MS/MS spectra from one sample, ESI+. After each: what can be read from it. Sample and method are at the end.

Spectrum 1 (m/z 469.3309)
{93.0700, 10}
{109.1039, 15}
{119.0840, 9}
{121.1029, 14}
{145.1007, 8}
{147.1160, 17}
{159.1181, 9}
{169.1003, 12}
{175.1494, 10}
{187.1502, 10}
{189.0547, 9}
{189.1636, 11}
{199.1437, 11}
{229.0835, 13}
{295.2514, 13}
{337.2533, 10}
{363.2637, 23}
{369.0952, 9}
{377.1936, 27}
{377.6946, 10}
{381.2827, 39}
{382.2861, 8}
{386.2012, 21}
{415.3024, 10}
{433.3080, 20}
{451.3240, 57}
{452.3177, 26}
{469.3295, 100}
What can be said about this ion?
Ion formula C30H45O4+; adduct and structure open. Elutes at 439 s.

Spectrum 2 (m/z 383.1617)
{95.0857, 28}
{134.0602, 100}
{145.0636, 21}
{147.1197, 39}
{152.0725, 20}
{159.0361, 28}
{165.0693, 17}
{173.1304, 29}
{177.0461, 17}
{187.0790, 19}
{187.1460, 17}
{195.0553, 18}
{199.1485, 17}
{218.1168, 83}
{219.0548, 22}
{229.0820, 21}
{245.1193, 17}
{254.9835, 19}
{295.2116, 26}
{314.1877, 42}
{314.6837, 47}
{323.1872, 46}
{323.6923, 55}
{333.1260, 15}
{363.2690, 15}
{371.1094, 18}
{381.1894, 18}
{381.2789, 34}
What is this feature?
Tentative composition C21H23N2O5+. A better scan would help confirm this. Some main peaks are unassigned, so the spectrum may be mixed. Elutes at 439 s.

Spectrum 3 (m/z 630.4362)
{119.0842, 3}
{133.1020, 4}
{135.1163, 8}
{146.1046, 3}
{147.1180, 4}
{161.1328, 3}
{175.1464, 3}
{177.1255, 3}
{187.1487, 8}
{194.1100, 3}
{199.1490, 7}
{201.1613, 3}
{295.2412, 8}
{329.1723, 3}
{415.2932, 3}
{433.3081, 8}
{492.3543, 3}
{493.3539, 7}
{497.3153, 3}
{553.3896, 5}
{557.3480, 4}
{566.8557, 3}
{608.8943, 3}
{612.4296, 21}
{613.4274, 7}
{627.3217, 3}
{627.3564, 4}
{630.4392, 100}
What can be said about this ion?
Tentative composition C37H60NO7+. Confidence 0.60. Elutes at 439 s.
Structure candidates for C37H59NO7 [M+H]+, most likely first: CC(=O)OCC1(C)C(OC(C)=O)CCC2(C)C1CCC1(C)C2CC=C2C3C(C(=O)NC(C)CO)(CCC(C)C3(C)O)CCC21C (38%); CC(=O)OCC1(C)C(OC(C)=O)CCC2(C)C1CCC1(C)C2CC=C2C3C(C(=O)NCCCO)(CCC(C)C3(C)O)CCC21C (8%); CC(=O)OC1CC23COCC(C)(C1OC(=O)C(N)C(C)C)C2CCC1C3=CCC2(C)C(C(=O)O)C(C)(C(C)C(C)C)CCC12C (4%); other (50%)
Annotated peaks: 630.4392 = C37H60NO7+ precursor; 612.4296 = C37H58NO6+ (loss of H2O); 557.3480 = C33H49O7+ (loss of C4H11N); 553.3896 = C35H53O5+ (loss of C2H7NO2); 493.3539 = C29H49O6+ (loss of C8H11NO); 329.1723 = C20H25O4+; 295.2412 = C22H31+; 199.1490 = C15H19+; 187.1487 = C14H19+; 161.1328 = C12H17+; 147.1180 = C11H15+; 135.1163 = C10H15+; 133.1020 = C10H13+; 119.0842 = C9H11+

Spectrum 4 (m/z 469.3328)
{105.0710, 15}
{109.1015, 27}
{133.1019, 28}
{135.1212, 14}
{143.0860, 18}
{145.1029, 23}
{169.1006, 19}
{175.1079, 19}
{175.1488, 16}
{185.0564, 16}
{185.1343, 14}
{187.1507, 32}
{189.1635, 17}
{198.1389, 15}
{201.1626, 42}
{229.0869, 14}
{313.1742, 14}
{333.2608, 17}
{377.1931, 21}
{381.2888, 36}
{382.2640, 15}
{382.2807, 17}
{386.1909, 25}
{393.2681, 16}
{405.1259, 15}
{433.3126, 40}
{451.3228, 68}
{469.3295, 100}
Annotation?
Tentative composition C30H45O4+. Elutes at 440 s.

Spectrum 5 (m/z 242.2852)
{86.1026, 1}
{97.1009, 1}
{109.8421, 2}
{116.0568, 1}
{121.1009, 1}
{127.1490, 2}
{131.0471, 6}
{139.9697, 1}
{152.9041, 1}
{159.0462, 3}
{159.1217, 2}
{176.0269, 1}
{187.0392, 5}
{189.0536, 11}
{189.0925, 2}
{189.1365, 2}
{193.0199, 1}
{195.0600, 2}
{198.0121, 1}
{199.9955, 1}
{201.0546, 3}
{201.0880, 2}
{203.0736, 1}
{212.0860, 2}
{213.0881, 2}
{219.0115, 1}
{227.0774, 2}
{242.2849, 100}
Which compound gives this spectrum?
Ion formula C16H36N+; adduct and structure open. A better scan would help confirm this. Elutes at 441 s.

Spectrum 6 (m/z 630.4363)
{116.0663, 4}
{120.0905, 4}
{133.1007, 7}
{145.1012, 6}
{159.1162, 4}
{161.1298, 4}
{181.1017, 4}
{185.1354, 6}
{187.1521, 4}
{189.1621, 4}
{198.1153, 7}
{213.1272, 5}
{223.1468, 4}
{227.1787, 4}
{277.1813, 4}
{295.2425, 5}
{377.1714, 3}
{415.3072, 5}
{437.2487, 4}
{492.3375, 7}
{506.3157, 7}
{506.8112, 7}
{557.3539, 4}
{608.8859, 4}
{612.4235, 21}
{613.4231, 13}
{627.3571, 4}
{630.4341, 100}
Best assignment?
Tentative composition C35H61NNaO7+. A better scan would help confirm this. Confidence 0.82. Elutes at 441 s.
Annotated peaks: 630.4341 = C35H61NNaO7+ precursor; 612.4235 = C35H59NNaO6+ (loss of H2O); 437.2487 = C22H38NaO7+ (loss of C13H23N); 415.3072 = C23H43O6+; 295.2425 = C22H31+; 277.1813 = C17H25O3+; 213.1272 = C15H17O+; 181.1017 = C14H13+; 159.1162 = C12H15+; 145.1012 = C11H13+; 133.1007 = C10H13+

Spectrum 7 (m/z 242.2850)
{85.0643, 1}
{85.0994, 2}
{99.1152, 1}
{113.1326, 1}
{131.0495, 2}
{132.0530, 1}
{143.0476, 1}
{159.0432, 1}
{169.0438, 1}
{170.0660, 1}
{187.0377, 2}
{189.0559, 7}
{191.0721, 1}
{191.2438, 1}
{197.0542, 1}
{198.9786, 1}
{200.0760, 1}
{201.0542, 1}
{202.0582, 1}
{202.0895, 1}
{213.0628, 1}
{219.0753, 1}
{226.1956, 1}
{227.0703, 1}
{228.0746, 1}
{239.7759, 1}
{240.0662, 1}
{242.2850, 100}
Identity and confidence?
Ion formula C16H36N+; adduct and structure open. A better scan would help confirm this. Elutes at 442 s.

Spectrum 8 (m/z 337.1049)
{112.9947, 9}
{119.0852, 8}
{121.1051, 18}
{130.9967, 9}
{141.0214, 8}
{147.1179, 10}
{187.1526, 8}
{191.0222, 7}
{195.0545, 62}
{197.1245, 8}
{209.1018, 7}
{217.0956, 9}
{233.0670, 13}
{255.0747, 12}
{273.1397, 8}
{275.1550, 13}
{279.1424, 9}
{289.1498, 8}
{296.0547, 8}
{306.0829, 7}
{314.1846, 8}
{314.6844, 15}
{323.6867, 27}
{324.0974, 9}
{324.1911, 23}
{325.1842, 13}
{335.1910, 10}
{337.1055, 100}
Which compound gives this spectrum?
Ion formula C18H18NaO5+; adduct and structure open. Another ion of the same compound would help confirm this. Some main peaks are unassigned, so the spectrum may be mixed. Elutes at 442 s.

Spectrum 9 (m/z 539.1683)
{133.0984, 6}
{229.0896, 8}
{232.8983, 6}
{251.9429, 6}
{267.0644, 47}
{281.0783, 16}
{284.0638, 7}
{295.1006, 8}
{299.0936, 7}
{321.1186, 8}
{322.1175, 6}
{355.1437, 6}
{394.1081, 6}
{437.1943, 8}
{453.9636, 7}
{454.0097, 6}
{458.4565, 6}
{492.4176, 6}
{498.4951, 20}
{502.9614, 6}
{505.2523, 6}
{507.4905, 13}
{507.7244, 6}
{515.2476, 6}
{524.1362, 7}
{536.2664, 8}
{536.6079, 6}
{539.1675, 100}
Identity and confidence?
Ion formula C30H28NaO8+; adduct and structure open. A better scan would help confirm this. Elutes at 446 s.

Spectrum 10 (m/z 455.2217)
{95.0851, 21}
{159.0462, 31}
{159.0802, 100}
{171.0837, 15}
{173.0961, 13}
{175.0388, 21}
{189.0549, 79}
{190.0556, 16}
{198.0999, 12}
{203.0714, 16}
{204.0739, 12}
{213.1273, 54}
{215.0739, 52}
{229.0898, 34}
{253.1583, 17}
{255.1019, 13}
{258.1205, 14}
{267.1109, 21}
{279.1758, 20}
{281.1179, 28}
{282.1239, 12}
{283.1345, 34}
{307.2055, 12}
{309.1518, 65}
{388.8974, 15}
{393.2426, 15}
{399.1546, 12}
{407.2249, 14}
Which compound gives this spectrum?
Ranked ion formulas (unconfirmed): C22H35N2O6S+ (93% of fragment height). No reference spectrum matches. Elutes at 446 s.

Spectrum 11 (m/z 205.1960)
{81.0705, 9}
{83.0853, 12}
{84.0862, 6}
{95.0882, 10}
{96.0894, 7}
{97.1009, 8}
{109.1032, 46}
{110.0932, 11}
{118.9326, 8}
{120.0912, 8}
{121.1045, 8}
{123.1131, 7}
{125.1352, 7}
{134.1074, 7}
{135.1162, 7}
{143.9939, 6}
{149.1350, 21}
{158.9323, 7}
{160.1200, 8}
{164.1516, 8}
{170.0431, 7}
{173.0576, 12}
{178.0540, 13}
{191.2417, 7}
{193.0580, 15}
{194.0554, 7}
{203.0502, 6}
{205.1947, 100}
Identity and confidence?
Tentative composition C15H25+. Elutes at 447 s.

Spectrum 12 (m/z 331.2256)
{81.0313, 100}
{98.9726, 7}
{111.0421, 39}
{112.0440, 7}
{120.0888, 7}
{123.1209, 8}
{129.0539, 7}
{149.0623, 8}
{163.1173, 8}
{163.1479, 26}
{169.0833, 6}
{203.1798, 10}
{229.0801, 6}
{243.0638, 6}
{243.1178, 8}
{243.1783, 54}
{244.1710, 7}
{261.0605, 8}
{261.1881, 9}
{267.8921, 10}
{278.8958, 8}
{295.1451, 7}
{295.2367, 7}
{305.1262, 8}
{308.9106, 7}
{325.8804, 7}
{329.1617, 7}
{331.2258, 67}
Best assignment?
Tentative composition C21H31O3+. A better scan would help confirm this. Some main peaks are unassigned, so the spectrum may be mixed. Elutes at 447 s.

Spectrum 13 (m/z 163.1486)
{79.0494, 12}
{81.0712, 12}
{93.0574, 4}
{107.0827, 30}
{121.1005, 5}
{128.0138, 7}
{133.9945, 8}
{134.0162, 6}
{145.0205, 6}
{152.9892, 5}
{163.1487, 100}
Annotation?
Tentative composition C12H19+. Elutes at 447 s.

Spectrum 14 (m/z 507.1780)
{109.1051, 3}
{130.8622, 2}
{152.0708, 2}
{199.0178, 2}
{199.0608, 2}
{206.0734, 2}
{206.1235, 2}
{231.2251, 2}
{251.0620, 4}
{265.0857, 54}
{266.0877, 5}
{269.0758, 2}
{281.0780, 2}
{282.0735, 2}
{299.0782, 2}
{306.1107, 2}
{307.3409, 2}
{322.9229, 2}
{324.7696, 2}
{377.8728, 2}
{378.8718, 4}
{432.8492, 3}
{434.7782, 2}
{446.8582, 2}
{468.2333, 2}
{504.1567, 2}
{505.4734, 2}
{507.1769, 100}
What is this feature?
Tentative composition C30H28NaO6+. A better scan would help confirm this. Confidence 0.84. Elutes at 448 s.

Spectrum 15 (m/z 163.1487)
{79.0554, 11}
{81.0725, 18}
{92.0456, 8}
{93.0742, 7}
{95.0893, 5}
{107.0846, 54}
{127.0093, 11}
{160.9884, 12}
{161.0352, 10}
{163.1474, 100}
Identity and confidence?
Ion formula C12H19+; adduct and structure open. A better scan would help confirm this. Confidence 0.98. Elutes at 449 s.
Annotated peaks: 163.1474 = C12H19+ precursor; 107.0846 = C8H11+ (loss of C4H8); 79.0554 = C6H7+ (loss of C6H12)

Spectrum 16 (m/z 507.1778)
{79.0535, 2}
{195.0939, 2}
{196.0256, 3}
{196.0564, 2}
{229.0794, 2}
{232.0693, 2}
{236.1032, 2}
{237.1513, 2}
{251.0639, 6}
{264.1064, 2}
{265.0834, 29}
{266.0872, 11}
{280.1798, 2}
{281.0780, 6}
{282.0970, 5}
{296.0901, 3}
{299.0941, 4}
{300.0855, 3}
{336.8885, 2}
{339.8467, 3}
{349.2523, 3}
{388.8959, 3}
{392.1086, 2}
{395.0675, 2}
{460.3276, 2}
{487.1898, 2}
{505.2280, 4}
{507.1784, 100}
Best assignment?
Tentative composition C30H28NaO6+. A better scan would help confirm this. Confidence 0.84. Elutes at 449 s.
Annotated peaks: 507.1784 = C30H28NaO6+ precursor; 299.0941 = C17H15O5+; 281.0780 = C15H14NaO4+; 265.0834 = C15H14NaO3+; 79.0535 = C6H7+

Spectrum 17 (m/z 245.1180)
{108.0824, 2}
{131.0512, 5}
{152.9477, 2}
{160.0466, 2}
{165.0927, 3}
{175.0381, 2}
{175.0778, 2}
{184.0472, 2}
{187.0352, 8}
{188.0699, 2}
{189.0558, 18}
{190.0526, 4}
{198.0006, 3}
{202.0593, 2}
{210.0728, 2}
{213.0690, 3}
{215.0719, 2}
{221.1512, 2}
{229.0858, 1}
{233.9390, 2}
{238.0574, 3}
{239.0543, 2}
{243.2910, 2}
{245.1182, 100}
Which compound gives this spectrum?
Tentatively Osthole, COc1ccc2ccc(=O)oc2c1CC=C(C)C or a related isomer (C15H16O3, [M+H]+). Elutes at 450 s.

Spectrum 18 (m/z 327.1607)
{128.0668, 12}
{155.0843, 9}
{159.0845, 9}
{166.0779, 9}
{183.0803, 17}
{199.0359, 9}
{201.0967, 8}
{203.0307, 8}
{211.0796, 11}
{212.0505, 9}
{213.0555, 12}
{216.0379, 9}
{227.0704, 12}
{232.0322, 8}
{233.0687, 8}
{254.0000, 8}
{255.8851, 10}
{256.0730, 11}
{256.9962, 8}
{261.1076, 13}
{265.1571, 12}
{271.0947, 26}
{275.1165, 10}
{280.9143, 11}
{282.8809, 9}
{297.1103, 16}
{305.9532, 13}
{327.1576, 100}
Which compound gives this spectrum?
Tentative composition C20H23O4+. Elutes at 451 s.

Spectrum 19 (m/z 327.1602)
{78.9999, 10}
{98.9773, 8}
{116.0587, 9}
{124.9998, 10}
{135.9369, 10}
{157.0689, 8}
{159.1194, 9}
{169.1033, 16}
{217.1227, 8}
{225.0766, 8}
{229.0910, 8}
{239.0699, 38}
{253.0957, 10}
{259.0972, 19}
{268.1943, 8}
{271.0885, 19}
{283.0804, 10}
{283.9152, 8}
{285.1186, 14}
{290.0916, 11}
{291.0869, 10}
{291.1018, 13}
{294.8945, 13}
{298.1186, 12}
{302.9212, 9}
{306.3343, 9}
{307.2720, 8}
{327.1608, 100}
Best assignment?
Tentative composition C20H23O4+. Elutes at 454 s.

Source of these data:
Sample origin: Citrus sinensis
Mass spectrometer: maXis 4G
Preparation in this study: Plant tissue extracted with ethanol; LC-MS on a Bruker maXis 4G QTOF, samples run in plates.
This injection: genotype: rootstock: Sour Orange; hlb disease rating: 4.5; material: Roots; strain: Parson Brown; health: Sick
Title: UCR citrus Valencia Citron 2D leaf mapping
